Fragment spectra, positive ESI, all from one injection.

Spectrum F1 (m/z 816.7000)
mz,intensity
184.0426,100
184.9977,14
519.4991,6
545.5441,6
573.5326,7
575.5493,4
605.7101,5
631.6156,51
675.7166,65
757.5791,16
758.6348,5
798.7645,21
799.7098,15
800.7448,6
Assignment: Best ion formula, uncertain: C47H96N2O6P+. What was isolated is the M+1 isotope of that ion. Retention time: 63.0 min.

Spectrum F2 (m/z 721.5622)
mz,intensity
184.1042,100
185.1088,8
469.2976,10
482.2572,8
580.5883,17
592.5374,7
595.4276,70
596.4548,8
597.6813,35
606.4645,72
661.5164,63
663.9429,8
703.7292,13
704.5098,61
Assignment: Unassigned. Retention time: 76.5 min.

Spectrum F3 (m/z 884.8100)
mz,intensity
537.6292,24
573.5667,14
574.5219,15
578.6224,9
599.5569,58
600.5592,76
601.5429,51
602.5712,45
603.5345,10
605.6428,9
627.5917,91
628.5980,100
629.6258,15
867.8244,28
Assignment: Best ion formula, uncertain: C57H106NO5+. A better scan would help confirm this. Retention time: 70.3 min.
Peaks: m/z 578.6224 C39H80NO+; m/z 601.5429 C39H71NO3+•; m/z 602.5712 C36H76NO5+; m/z 603.5345 C39H71O4+; m/z 627.5917 C39H79O5+; m/z 629.6258 C43H81O2+

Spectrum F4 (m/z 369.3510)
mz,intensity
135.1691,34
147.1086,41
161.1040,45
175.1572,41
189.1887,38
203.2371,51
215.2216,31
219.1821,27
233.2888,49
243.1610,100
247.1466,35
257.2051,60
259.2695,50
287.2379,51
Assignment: Composition C27H45+; not identified further. A better scan would help confirm this. Much of the strong signal is not assigned to this ion. Retention time: 78.9 min.

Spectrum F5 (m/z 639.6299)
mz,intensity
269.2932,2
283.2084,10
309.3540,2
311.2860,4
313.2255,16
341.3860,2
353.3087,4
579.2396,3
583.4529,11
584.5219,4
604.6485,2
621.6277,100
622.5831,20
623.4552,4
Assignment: Best ion formula, uncertain: C41H83O4+. A better scan would help confirm this. Retention time: 64.5 min.

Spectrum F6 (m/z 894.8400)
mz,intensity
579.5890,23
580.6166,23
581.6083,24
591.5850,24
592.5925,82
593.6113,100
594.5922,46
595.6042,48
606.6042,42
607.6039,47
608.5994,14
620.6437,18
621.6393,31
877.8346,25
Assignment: Best ion formula, uncertain: C56H110NO6+. What was isolated is the M+2 isotope of that ion. Retention time: 71.3 min.

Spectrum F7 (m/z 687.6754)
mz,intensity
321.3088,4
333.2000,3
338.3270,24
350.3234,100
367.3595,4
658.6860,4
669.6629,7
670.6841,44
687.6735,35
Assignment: Best ion formula, uncertain: C45H87N2O2+. A better scan would help confirm this. Much of the strong signal is not assigned to this ion. Retention time: 62.8 min.

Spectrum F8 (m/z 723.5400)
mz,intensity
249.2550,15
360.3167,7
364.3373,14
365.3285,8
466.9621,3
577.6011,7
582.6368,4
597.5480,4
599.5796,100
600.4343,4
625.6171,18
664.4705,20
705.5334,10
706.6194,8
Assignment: Best ion formula, uncertain: C39H77N2NaO6P+. Retention time: 86.5 min.

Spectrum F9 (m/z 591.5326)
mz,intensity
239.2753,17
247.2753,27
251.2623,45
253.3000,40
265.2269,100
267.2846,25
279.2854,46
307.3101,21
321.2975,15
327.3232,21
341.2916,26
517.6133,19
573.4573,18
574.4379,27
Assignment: Composition C38H71O4+; not identified further. A better scan would help confirm this. Retention time: 70.0 min.

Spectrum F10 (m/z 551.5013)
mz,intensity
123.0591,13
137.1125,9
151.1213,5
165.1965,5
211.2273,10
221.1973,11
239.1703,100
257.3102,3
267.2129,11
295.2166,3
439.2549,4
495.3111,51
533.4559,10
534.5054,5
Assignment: Composition C35H67O4+; not identified further. A better scan would help confirm this. Retention time: 67.1 min.

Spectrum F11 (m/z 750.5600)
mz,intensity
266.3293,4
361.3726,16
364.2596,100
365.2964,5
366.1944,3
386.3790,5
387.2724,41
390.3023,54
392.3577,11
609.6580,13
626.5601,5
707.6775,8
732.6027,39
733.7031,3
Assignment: Formula candidates: C40H81NO9P+ (59% of fragment height). Retention time: 81.5 min.

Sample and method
Species: Homo sapiens
Instrument: LTQ Orbitrap Velos
Preparation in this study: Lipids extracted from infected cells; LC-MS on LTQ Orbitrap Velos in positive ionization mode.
Time: 0 h post-infection
Treatment: icSARS-CoV delta ORF6 mutant infection
Dose: MOI 5
Strain: 2B4
Method: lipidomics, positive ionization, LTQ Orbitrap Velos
Material: cells
Study: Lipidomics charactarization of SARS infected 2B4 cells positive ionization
